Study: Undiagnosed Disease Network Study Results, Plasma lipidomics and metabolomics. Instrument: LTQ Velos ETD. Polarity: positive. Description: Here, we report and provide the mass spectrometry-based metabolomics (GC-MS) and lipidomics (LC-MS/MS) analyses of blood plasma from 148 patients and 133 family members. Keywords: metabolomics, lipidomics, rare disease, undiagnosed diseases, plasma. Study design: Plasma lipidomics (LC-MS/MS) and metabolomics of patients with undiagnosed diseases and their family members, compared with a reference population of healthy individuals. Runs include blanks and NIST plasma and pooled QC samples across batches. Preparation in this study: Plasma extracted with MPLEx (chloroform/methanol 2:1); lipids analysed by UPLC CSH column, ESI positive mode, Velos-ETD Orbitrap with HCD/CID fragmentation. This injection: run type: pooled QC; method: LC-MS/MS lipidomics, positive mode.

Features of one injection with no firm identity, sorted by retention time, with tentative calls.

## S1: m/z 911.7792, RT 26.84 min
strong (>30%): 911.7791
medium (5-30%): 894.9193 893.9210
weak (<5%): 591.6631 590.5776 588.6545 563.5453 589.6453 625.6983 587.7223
Ion formula probably C57H103N2O6+. This ion alone may not settle the call.

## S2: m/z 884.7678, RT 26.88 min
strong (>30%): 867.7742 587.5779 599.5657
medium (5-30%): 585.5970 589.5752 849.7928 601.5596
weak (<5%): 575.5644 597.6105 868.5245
Ion formula probably C56H102NO6+. This scan alone may not settle the call.

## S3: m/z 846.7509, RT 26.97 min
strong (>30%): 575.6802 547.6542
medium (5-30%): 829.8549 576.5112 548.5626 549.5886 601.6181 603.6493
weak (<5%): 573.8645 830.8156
Ion formula probably C53H100NO6+. This scan alone may not settle the call. Much of the strong signal is not assigned to this ion.

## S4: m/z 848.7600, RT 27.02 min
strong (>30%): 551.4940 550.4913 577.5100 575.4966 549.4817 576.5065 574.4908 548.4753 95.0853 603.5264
Ion formula probably C53H100NO6+. What was isolated is the M+2 isotope of that ion.

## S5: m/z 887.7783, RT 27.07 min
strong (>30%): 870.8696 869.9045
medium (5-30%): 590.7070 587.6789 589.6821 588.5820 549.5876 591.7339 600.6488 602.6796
Ion formula probably C55H103N2O6+. This ion alone may not settle the call.

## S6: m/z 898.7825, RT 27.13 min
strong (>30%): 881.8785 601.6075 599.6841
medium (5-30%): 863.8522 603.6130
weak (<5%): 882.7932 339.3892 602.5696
Ion formula probably C57H104NO6+. This scan alone may not settle the call.

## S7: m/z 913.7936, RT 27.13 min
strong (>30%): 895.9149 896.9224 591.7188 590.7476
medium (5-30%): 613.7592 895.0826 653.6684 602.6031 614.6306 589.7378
Ion formula probably C57H105N2O6+. This ion alone may not settle the call.

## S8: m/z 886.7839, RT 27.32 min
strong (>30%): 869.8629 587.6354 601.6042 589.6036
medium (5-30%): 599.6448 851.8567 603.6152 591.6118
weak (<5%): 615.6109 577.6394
The ion is C56H104NO6+. This scan alone may not settle the call.

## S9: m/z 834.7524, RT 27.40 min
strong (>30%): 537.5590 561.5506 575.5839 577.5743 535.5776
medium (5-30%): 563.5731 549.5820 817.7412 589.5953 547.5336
The ion is C52H100NO6+. This scan alone may not settle the call.

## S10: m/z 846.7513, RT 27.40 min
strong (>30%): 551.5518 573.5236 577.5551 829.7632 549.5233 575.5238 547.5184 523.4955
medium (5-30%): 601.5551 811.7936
The ion is C53H100NO6+. Likely class: Glycerolipids. This scan alone may not settle the call. (p = 0.97).
Peak formulas, by exact mass: 549.5233 C36H69O3+ | 573.5236 C38H69O3+ | 575.5238 C34H71O6+ | 577.5551 C38H73O3+ | 601.5551 C40H73O3+

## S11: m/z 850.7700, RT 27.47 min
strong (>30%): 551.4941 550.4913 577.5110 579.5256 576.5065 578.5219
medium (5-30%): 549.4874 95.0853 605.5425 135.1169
Small ions: 135.1169 C10H15+, 95.0853 C7H11+. No formula scored well. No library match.

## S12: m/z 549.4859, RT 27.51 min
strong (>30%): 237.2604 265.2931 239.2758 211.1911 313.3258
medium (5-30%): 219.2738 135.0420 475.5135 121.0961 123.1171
The ion is C35H65O4+. This scan alone may not settle the call. Much of the strong signal is not assigned to this ion.

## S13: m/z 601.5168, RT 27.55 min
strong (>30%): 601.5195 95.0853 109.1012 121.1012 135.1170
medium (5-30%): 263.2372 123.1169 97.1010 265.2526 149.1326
Ion formula probably C39H69O4+. (p = 0.85).
Peak formulas, by exact mass: 95.0853 C7H11+ | 97.1010 C7H13+ | 109.1012 C8H13+ | 121.1012 C9H13+ | 123.1169 C9H15+ | 135.1170 C10H15+ | 149.1326 C11H17+ | 263.2372 C18H31O+ | 265.2526 C18H33O+ | 601.5195 precursor

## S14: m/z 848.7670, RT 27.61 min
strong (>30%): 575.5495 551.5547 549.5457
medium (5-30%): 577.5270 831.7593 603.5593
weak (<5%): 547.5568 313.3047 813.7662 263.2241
Ion formula probably C53H102NO6+. This scan alone may not settle the call.

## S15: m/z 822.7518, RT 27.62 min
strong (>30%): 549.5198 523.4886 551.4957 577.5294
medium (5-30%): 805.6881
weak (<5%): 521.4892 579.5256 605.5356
Ion formula probably C51H100NO6+. This scan alone may not settle the call.

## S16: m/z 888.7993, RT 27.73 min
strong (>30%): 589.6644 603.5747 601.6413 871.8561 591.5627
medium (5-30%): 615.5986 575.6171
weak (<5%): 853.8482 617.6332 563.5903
Ion formula probably C56H106NO6+.

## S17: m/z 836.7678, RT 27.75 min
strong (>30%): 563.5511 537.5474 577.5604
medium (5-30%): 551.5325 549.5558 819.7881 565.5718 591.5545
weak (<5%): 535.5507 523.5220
Ion formula probably C52H102NO6+. This scan alone may not settle the call.

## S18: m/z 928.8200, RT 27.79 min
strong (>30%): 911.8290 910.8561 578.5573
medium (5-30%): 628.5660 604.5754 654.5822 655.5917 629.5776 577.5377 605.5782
The ion is C59H108NO6+. What was isolated is the M+2 isotope of that ion.

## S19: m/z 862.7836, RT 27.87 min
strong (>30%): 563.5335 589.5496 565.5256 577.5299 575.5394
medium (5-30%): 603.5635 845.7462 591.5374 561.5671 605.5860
Ion formula probably C54H104NO6+.

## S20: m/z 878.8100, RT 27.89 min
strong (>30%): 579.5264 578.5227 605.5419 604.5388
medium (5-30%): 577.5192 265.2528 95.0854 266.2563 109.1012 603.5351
Small ions: 109.1012 C8H13+, 95.0854 C7H11+. No formula scored well. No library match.

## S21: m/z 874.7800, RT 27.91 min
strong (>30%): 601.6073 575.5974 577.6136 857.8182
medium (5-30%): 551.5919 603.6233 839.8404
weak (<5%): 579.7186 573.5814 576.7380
Ion formula probably C55H104NO6+. This scan alone may not settle the call.

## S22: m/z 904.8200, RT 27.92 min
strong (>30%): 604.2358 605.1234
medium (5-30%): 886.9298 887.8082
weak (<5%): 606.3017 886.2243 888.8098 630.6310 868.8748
Ion formula probably C57H108NO6+. What was isolated is the M+2 isotope of that ion.

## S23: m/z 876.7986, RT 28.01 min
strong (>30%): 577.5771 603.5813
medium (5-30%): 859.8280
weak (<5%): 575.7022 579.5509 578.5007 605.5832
The ion is C55H106NO6+. Likely class: Glycerolipids. This scan alone may not settle the call. (p = 0.98)

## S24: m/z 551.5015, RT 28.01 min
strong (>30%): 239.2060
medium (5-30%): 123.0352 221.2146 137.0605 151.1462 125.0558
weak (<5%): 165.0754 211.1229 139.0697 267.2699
The ion is C35H67O4+. This scan alone may not settle the call. Much of the strong signal is not assigned to this ion.

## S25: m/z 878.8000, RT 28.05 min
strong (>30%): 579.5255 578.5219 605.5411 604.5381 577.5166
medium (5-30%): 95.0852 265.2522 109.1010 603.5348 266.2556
Small ions: 109.1010 C8H13+, 95.0852 C7H11+. No formula scored well. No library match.

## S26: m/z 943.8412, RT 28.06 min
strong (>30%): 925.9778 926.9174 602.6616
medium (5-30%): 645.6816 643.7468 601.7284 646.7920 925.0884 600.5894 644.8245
Ion formula probably C59H111N2O6+. This ion alone may not settle the call.

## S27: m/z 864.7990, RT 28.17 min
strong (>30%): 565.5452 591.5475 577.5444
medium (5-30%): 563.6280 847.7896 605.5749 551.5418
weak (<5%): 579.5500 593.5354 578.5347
Ion formula probably C54H106NO6+.

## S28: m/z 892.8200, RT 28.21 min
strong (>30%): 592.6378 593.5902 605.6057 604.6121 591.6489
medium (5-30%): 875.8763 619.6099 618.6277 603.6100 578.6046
The ion is C56H108NO6+. What was isolated is the M+2 isotope of that ion.

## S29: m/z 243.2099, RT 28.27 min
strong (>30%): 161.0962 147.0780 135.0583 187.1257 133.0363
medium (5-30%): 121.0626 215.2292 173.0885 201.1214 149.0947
The ion is C18H27+. This scan alone may not settle the call. Much of the strong signal is not assigned to this ion.

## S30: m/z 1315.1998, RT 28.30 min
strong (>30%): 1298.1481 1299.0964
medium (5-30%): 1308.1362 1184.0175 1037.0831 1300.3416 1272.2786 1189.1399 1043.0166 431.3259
The ion is C90H156NO4+. This ion alone may not settle the call. Much of the strong signal is not assigned to this ion.

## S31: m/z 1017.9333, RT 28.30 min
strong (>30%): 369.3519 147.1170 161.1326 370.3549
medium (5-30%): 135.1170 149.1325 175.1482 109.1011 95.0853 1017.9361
Small ions: 161.1326 C12H17+, 149.1325 C11H17+, 147.1170 C11H15+, 135.1170 C10H15+, 109.1011 C8H13+, 95.0853 C7H11+. No formula scored well. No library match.

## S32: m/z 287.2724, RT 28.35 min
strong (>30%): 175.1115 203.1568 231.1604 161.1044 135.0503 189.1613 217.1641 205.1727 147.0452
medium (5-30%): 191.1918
The ion is C21H35+. This scan alone may not settle the call. Much of the strong signal is not assigned to this ion.

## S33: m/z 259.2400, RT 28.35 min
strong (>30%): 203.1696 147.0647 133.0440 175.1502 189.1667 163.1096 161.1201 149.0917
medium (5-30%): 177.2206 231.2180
No formula scored well. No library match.

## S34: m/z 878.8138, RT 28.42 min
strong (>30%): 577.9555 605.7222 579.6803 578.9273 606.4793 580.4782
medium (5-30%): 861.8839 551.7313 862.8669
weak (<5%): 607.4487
Ion formula probably C55H108NO6+. This scan alone may not settle the call. Much of the strong signal is not assigned to this ion.
